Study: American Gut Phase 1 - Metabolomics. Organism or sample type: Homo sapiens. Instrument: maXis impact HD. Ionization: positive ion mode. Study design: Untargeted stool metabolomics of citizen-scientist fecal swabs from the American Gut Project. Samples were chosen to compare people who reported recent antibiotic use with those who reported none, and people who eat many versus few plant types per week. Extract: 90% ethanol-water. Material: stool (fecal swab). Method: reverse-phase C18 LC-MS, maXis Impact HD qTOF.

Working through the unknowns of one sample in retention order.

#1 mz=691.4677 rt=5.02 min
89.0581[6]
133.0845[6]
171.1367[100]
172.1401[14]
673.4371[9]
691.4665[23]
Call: [M+NH4]+ of C32H64O14, probably CCCCCCCC(=O)OCCOCCOCCOCCOCCOCCOCCOCCOCCOCCOCCOCCO. Class: Fatty Acyls. What was isolated is the M+1 isotope of that ion. Confidence 0.72.

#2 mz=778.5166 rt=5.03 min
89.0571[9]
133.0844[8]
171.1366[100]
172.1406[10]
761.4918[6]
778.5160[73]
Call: Peaks explained: 761.4918 C36H73O16+, 171.1366 C10H19O2+. [M+NH4]+ of C36H72O16, probably CCCCCCCC(=O)OCCOCCOCCOCCOCCOCCOCCOCCOCCOCCOCCOCCOCCOCCO. Confidence 0.72.
Ranked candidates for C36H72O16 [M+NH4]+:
  CCCCCCCC(=O)OCCOCCOCCOCCOCCOCCOCCOCCOCCOCCOCCOCCOCCOCCO (72%)
  CCCCC(CC)C(=O)OCCOCCOCCOCCOCCOCCOCCOCCOCCOCCOCCOCCOCCOCCO (4%)
  none of these (24%)

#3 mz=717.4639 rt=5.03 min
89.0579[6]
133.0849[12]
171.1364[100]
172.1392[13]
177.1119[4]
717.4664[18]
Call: Tentative composition C34H69O15+. A better scan would help confirm this.

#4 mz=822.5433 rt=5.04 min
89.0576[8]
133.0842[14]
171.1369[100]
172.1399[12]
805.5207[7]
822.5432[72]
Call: Tentative composition C38H80NO17+. Another ion of the same compound would help confirm this. Confidence 0.65.

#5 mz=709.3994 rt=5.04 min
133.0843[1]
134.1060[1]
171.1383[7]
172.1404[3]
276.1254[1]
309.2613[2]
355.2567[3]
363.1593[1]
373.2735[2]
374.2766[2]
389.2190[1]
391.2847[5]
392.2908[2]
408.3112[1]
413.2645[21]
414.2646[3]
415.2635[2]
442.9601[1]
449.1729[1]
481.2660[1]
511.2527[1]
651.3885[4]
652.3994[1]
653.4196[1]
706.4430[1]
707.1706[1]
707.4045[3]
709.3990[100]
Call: Composition C32H62NaO15+; not identified further. Another ion of the same compound would help confirm this.

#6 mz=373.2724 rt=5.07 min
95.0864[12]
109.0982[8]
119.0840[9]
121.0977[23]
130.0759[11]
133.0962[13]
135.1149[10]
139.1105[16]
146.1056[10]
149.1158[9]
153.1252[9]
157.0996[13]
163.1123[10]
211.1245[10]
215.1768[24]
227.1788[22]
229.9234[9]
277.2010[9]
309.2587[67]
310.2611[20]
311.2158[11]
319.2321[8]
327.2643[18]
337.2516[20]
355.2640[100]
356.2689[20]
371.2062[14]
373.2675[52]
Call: Neutral losses: 2 H2O to 337.2516. Tentative formulas, best first: C24H37O3+, score 0.95. Under C24H37O3+: assigned ions: 355.2640 C24H35O2+, 309.2587 C23H33+. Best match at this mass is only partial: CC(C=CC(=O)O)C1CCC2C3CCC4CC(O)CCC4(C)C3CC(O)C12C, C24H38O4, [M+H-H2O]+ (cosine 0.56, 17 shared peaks).

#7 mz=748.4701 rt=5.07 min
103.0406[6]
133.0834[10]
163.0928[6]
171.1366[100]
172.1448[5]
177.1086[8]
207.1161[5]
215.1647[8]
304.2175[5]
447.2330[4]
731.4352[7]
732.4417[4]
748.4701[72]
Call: Ion C34H70NO16+, likely [M+NH4]+ of C34H66O16; structure open. A better scan would help confirm this. Confidence 0.91.
Ranked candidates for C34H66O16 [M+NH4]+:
  CCCCCCCC(=O)OCCOCCOCCOCCOCCOCCOCCOCCOCCOCCOCCOCCOCC(=O)O (42%)
  none of these (58%)

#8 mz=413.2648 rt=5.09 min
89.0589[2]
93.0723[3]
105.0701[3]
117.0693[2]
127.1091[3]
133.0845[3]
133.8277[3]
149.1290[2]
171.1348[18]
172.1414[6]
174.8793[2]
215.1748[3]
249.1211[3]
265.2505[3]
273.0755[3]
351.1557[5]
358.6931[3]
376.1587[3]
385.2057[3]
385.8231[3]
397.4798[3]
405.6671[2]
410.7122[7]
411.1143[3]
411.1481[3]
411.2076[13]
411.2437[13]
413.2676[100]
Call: Tentative composition C24H38NaO4+. A better scan would help confirm this.

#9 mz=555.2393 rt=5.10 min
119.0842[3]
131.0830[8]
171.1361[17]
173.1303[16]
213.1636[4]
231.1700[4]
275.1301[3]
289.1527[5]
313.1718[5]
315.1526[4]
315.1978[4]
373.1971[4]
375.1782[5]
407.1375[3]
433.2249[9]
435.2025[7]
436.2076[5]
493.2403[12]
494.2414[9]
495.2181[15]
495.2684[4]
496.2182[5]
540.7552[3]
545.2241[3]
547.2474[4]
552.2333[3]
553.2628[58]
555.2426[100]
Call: Neutral losses: C2H4O2 to 495.2181. Tentative composition C25H40NaO12+. A better scan would help confirm this.

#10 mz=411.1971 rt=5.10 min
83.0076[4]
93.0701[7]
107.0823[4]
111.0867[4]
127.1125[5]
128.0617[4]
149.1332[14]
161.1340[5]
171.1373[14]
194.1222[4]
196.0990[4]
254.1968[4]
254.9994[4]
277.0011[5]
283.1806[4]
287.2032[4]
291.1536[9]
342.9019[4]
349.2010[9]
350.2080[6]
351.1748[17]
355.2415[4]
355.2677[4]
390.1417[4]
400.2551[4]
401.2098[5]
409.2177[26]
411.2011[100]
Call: Neutral losses: C2H4O2 to 351.1748. Small ions: 149.1332 C11H17+, 127.1125 C8H15O+, 93.0701 C7H9+.

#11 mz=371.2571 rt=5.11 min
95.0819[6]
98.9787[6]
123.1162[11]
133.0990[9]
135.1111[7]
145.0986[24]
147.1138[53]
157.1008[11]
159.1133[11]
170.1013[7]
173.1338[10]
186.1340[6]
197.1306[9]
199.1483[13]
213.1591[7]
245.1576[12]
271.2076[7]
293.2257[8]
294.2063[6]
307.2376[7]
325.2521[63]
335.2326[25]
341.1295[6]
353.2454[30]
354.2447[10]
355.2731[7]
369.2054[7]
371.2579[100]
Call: Neutral losses: H2O to 353.2454, CH2O2 to 325.2521. Fragment formulas: 353.2454 C24H33O2+, 325.2521 C23H33O+, 199.1483 C15H19+, 123.1162 C9H15+. Composition C24H35O3+; not identified further.

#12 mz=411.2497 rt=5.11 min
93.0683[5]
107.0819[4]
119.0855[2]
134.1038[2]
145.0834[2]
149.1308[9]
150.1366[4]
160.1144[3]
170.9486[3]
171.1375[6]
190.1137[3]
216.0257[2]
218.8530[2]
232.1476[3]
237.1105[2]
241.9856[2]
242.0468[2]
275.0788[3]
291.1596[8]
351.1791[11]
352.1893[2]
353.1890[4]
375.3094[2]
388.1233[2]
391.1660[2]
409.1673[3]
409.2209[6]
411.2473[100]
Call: Tentative composition C24H36NaO4+. A better scan would help confirm this.

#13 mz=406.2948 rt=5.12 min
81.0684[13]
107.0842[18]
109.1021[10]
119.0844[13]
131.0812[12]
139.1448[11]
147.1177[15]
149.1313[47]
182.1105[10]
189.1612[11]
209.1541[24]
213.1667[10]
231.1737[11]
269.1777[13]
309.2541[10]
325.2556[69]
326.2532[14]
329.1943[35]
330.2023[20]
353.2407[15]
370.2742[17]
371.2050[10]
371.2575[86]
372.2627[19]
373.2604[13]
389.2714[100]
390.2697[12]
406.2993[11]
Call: Neutral losses: H2O + NH3 to 371.2575, 2 H2O to 370.2742. Composition C24H40NO4+; not identified further. A better scan would help confirm this.

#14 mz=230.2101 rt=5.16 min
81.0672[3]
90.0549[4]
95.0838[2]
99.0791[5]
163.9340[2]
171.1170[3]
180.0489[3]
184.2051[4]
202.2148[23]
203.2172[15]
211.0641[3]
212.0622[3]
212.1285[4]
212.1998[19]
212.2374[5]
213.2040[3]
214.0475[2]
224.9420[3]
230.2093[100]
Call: Neutral losses: H2O to 212.1998, CO to 202.2148, CH2O2 to 184.2051. Small ions: 90.0549 C3H8NO2+.

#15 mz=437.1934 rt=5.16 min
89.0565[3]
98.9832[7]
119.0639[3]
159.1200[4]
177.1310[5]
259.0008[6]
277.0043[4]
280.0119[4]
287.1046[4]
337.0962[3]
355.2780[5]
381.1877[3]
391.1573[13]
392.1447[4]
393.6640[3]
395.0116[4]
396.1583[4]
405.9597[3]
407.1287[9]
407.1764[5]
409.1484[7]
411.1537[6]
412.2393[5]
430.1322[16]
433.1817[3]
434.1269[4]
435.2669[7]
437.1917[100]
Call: Tentative composition C24H30NaO6+. A better scan would help confirm this.

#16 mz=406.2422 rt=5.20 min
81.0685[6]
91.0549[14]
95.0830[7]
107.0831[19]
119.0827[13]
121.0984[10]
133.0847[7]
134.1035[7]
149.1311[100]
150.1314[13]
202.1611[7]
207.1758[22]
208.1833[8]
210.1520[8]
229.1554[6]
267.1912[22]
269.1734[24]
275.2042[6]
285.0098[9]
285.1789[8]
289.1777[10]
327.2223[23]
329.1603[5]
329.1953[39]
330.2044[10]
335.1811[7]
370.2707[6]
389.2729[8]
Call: Tentative composition C19H36NO8+. A better scan would help confirm this.

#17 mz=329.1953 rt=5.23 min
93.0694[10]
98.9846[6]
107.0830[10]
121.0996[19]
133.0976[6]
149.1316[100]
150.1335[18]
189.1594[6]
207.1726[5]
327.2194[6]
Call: Neutral losses: C6H12O6 to 149.1316. Composition C17H29O6+; not identified further. A better scan would help confirm this. Confidence 0.91.

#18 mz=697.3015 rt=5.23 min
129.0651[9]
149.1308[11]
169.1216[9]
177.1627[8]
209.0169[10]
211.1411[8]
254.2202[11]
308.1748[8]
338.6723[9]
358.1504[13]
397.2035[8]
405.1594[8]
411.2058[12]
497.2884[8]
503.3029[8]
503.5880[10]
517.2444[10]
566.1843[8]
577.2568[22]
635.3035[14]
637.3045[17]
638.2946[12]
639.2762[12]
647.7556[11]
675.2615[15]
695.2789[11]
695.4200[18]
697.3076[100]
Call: Tentative composition C32H50NaO15+. A better scan would help confirm this.

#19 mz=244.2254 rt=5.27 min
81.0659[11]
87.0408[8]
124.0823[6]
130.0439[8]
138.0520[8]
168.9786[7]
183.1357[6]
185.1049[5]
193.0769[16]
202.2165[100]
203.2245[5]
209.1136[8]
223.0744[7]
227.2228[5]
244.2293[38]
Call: Tentative composition C14H30NO2+. A better scan would help confirm this. Confidence 0.73.
